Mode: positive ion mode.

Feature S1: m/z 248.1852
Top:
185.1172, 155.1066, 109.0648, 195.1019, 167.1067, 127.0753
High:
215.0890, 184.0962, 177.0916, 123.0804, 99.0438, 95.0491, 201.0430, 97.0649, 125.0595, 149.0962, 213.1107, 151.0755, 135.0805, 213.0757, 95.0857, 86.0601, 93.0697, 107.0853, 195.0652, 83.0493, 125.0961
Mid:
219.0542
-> Tentative composition C12H26NO4+. It comes off at 39 s.
Annotated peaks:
  185.1172 C10H17O3+
  167.1067 C10H15O2+
  155.1066 C9H15O2+
  127.0753 C7H11O2+
  125.0595 C7H9O2+
  109.0648 C7H9O+
  107.0853 C8H11+
  99.0438 C5H7O2+
  97.0649 C6H9O+
  95.0857 C7H11+
  95.0491 C6H7O+
  93.0697 C7H9+
  83.0493 C5H7O+

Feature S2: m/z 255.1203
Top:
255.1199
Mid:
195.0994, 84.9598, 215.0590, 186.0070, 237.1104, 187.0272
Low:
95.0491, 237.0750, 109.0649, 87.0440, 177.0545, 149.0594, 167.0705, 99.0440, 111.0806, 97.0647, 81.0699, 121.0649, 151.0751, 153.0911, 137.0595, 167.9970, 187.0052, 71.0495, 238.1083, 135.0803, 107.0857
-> Mass differences fit H2O to 237.1104, C2H4O2 to 195.0994. Low-mass fragments fit 87.0440 C4H7O2+, 81.0699 C6H9+. No formula scored well. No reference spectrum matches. It comes off at 39 s.

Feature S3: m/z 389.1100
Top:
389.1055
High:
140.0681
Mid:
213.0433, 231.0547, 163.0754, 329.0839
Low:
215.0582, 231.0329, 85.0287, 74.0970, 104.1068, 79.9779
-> Low-mass fragments fit 104.1068 C5H14NO+, 85.0287 C4H5O2+, 74.0970 C4H12N+. No formula scored well. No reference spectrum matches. It comes off at 40 s.

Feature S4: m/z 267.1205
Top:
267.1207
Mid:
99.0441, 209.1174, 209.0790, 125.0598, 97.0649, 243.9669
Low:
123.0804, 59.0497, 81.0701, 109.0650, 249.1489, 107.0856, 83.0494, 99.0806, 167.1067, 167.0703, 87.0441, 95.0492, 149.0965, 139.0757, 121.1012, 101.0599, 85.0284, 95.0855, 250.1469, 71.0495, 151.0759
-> Tentative composition C14H19O5+. This scan alone may not settle the call. It comes off at 40 s.
Annotated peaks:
  267.1207 C14H19O5+ (precursor)
  209.1174 C12H17O3+
  167.1067 C10H15O2+
  167.0703 C9H11O3+
  151.0759 C9H11O2+
  139.0757 C8H11O2+
  125.0598 C7H9O2+
  109.0650 C7H9O+
  107.0856 C8H11+
  101.0599 C5H9O2+
  99.0806 C6H11O+
  99.0441 C5H7O2+
  97.0649 C6H9O+
  95.0855 C7H11+
  95.0492 C6H7O+
  87.0441 C4H7O2+
  85.0284 C4H5O2+
  83.0494 C5H7O+
  81.0701 C6H9+
  71.0495 C4H7O+
  59.0497 C3H7O+

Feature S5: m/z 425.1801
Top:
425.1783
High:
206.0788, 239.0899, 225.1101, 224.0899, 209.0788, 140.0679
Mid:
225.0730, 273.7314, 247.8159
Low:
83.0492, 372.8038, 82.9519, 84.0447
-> Tentative composition C19H30NaO9+. This ion alone may not settle the call. It comes off at 41 s.
Annotated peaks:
  425.1783 C19H30NaO9+ (precursor)
  225.1101 C10H18NaO4+
  225.0730 C9H14NaO5+
  209.0788 C9H14NaO4+
  83.0492 C5H7O+

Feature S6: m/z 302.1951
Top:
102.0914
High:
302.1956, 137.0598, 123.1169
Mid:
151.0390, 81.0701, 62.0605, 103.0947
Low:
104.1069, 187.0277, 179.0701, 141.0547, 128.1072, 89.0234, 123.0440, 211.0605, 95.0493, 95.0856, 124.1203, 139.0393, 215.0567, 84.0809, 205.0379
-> Tentatively CC1(C)CC(OC(=O)CCC(=O)O)CC(C)(C)N1CCO (C15H27NO5, [M+H]+). It comes off at 41 s.
Annotated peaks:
  302.1956 C15H28NO5+ (precursor)
  151.0390 C8H7O3+
  137.0598 C8H9O2+
  123.1169 C9H15+
  104.1069 C5H14NO+
  102.0914 C5H12NO+
  81.0701 C6H9+
  62.0605 C2H8NO+
Candidates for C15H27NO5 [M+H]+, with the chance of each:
  CC1(C)CC(OC(=O)CCC(=O)O)CC(C)(C)N1CCO (0.61)
  CC1(C)CC(O)CC(C)(C)N1CCOC(=O)CCC(=O)O (0.05)
  CCON1C(C)(C)CC(OC(=O)CCC(=O)O)CC1(C)C (0.04)
  CC(O)N1C(C)(C)CC(OC(=O)CCC(=O)O)CC1(C)C (0.03)
  other (0.27)

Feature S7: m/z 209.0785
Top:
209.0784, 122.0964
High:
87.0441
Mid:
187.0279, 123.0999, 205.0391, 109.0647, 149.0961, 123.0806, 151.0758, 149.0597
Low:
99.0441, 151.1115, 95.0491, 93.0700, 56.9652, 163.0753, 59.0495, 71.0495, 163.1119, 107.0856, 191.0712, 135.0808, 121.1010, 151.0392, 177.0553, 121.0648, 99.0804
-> The ion is C9H14NaO4+. This ion alone may not settle the call. It comes off at 42 s.

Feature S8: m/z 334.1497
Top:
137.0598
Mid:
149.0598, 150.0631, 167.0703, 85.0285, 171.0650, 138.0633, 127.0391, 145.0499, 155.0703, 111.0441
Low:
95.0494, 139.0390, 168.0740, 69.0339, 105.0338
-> Likely 2-Hydroxy-4-(2-hydroxyethyl)phenyl-beta-D-glucopyranoside, OCCc1ccc(OC2OC(CO)C(O)C(O)C2O)c(O)c1 or a close isomer (C14H20O8, [M+NH4]+). Class: Organooxygen compounds. It comes off at 42 s.
Annotated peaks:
  171.0650 C8H11O4+
  167.0703 C9H11O3+
  155.0703 C8H11O3+
  149.0598 C9H9O2+
  145.0499 C6H9O4+
  137.0598 C8H9O2+
  127.0391 C6H7O3+
  111.0441 C6H7O2+
  95.0494 C6H7O+
  85.0285 C4H5O2+

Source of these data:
Organism or sample type: Homo sapiens
Instrument: Q Exactive
Method: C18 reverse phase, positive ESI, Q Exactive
Extract: ethanol-water (9:1)
Material: oral cavity swab
Time: day 6
